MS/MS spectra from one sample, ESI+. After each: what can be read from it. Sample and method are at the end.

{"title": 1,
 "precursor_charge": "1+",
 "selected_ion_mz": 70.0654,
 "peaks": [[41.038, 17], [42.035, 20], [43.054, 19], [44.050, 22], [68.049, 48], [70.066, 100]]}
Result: Neutral losses: HCN to 43.054, C2H4 to 42.035. C4H8N+; most likely C4H7N as [M+H]+. No structure assigned.

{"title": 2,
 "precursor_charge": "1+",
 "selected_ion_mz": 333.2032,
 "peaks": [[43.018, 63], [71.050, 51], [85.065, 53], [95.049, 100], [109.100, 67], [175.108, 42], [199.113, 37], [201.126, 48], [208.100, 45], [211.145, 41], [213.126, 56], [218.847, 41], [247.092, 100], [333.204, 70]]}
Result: Fragments with one fitting formula: 85.065 C5H9O+, 43.018 C2H3O+.

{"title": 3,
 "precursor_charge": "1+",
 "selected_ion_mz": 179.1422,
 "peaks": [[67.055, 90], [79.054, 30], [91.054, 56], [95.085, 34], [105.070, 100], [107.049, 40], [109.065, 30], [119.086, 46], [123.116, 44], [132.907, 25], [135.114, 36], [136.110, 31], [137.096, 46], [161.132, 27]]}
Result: Neutral losses: H2O to 161.132. Fragments with one fitting formula: 109.065 C7H9O+, 107.049 C7H7O+, 105.070 C8H9+, 95.085 C7H11+, 91.054 C7H7+. Often a marker: 91.054 (benzyl or tropylium); isomers are possible.

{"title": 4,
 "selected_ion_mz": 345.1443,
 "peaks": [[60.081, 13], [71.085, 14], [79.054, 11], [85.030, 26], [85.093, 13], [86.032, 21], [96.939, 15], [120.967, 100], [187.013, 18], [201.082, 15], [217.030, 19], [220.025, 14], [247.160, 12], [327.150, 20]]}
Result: Fragments with one fitting formula: 79.054 C6H7+, 71.085 C5H11+.

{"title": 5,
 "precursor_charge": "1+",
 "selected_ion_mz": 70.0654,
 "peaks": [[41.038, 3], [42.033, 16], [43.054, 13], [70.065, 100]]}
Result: Neutral losses: HCN to 43.054, C2H4 to 42.033. C4H8N+; most likely C4H7N as [M+H]+. No structure assigned.

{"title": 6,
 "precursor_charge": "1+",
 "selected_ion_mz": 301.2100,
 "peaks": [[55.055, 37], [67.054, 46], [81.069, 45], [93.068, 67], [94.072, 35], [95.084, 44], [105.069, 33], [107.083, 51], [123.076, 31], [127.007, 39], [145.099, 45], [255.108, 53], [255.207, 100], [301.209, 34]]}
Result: Fragments with one fitting formula: 81.069 C6H9+, 67.054 C5H7+.

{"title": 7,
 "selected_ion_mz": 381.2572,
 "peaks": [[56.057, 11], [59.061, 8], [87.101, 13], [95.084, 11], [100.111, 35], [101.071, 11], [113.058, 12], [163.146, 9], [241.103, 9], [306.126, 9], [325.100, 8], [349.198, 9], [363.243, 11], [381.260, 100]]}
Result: Fragments with one fitting formula: 101.071 C4H9N2O+.

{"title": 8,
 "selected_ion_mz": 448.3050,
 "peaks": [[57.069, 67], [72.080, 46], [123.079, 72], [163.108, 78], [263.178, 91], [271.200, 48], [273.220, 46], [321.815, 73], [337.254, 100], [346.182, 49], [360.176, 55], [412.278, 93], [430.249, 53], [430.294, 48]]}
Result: Neutral losses: H2O to 430.294.

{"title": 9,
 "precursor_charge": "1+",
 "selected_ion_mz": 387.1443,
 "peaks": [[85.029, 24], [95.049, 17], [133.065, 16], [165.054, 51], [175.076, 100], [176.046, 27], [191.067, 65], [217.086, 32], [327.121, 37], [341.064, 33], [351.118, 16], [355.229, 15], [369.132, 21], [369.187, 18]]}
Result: Ion formula probably C21H23O7+.

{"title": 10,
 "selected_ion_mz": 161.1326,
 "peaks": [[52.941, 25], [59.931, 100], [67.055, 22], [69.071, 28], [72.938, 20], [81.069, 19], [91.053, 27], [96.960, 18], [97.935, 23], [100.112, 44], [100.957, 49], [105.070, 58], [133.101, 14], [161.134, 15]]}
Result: Neutral losses: C2H4 to 133.101, C4H8 to 105.070. Ion formula probably C12H17+. The call may need more than this one scan. Much of the strong signal is not assigned to this ion.

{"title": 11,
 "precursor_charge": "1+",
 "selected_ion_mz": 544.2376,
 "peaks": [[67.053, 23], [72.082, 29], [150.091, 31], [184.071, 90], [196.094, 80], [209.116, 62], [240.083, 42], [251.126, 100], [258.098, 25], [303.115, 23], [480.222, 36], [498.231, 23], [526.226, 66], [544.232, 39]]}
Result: Neutral losses: H2O to 526.226, CH2O2 to 498.231. Fragments with one fitting formula: 150.091 C9H12NO+.

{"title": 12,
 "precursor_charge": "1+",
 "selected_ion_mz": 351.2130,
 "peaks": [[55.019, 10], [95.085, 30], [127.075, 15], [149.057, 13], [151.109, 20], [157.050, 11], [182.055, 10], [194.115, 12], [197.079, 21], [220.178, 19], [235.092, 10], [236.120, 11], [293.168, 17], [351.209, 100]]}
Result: Fragments with one fitting formula: 127.075 C7H11O2+, 95.085 C7H11+.

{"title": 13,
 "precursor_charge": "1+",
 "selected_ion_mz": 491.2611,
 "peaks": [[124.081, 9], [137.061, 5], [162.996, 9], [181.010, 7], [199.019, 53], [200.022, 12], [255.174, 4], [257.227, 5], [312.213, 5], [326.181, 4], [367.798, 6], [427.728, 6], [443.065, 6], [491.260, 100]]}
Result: Peaks explained: 257.227 C19H29+, 255.174 C18H23O+, 181.010 C6H6NaO5+. Ion formula probably C25H40NaO8+.

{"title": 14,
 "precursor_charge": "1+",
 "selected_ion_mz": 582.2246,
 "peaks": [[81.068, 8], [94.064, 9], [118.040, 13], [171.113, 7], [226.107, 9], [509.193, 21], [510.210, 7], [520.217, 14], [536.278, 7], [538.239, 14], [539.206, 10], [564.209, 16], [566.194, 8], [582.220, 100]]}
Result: Fragments with one fitting formula: 171.113 C8H15N2O2+, 118.040 C6H4N3+.

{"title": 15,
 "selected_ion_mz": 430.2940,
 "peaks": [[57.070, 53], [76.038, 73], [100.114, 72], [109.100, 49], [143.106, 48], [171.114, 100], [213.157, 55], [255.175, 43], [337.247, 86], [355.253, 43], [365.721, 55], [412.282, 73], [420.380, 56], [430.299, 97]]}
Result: Neutral losses: H2O to 412.282. Fragments with one fitting formula: 57.070 C4H9+.

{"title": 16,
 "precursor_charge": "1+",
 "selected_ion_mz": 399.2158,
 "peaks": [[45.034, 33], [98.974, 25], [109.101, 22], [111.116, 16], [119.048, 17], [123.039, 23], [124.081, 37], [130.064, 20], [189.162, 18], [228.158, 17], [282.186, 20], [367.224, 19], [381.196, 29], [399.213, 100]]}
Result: Fragments with one fitting formula: 111.116 C8H15+, 109.101 C8H13+.

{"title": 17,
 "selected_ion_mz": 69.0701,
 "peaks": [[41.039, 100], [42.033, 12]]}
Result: Neutral losses: C2H4 to 41.039. Ion formula probably C5H9+.
Possible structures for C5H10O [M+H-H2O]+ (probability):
- 2-methyl-3-buten-2-ol, C=CC(C)(C)O (0.21)
- PRENOL, CC(C)=CCO (0.04)
- other (0.75)

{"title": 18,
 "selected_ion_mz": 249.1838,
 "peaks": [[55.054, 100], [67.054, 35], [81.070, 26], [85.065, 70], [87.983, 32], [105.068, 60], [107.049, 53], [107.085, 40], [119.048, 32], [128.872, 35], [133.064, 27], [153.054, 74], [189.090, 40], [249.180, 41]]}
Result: Fragments with one fitting formula: 107.085 C8H11+, 107.049 C7H7O+, 85.065 C5H9O+, 67.054 C5H7+, 55.054 C4H7+.

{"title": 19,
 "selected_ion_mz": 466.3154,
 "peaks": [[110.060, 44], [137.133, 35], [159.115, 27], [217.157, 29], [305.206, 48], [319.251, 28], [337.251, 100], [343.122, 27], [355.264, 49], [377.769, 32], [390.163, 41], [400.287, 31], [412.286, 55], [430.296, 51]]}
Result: Ion formula probably C26H44NO6+. This scan alone may not settle the call.

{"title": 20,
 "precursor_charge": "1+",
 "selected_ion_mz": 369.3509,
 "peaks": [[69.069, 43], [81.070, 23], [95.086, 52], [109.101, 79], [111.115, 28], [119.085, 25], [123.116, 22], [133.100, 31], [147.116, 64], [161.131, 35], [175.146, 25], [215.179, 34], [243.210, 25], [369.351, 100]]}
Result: Fragments with one fitting formula: 119.085 C9H11+, 109.101 C8H13+, 95.086 C7H11+, 81.070 C6H9+, 69.069 C5H9+.

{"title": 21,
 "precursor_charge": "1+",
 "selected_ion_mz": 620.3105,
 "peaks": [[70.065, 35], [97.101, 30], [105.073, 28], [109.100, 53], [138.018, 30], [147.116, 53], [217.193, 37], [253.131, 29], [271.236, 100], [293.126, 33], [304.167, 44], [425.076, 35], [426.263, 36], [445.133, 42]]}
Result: Fragments with one fitting formula: 147.116 C11H15+, 97.101 C7H13+, 70.065 C4H8N+. Often a marker: 70.065 (proline immonium); isomers are possible.

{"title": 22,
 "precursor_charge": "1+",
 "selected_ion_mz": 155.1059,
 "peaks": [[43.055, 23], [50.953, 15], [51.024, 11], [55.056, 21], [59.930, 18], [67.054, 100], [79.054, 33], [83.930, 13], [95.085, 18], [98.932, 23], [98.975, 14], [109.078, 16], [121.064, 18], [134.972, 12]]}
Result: Neutral losses: C2H4O2 to 95.085. Fragments with one fitting formula: 95.085 C7H11+, 79.054 C6H7+, 67.054 C5H7+.

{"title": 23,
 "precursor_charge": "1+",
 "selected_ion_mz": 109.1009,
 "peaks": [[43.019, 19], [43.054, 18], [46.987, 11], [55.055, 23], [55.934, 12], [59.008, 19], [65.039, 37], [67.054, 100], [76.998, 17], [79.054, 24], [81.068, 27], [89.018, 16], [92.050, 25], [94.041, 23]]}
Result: Neutral losses: C2H4 to 81.068, C3H6 to 67.054. Ion formula probably C8H13+. The call may need more than this one scan.

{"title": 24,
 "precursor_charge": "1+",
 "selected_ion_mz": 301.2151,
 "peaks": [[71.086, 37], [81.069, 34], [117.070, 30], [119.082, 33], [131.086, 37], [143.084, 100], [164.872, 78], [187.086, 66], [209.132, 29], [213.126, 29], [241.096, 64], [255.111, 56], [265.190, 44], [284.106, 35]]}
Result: Fragments with one fitting formula: 71.086 C5H11+.

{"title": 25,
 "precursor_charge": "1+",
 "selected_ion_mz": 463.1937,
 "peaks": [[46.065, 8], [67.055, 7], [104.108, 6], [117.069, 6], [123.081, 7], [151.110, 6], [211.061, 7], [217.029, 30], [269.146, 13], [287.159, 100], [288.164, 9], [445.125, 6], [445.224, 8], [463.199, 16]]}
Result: C22H32NaO9+; most likely C22H32O9 as [M+Na]+. No structure assigned.

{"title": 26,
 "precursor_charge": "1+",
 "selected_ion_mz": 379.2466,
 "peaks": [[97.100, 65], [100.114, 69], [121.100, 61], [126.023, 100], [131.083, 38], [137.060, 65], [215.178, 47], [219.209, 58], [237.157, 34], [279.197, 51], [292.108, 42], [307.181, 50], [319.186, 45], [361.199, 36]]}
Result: Fragments with one fitting formula: 137.060 C8H9O2+.

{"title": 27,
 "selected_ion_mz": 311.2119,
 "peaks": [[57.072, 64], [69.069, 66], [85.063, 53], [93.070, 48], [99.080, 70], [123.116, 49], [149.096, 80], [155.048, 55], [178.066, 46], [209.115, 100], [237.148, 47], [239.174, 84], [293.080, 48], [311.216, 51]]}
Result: Fragments with one fitting formula: 149.096 C10H13O+, 99.080 C6H11O+, 93.070 C7H9+, 69.069 C5H9+.

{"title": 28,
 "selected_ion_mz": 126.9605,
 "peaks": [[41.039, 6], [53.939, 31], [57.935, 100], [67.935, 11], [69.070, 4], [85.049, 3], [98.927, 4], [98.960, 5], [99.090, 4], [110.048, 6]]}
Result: Likely inorganic or metal-containing ion.

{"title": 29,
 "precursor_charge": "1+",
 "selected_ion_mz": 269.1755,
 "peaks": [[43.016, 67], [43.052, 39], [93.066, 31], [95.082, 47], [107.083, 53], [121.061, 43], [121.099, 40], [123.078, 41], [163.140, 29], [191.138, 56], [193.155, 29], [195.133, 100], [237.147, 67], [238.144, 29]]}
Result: Unknown.

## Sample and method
Source: Homo sapiens
MS platform: 6545 Q-TOF LC/MS
Study: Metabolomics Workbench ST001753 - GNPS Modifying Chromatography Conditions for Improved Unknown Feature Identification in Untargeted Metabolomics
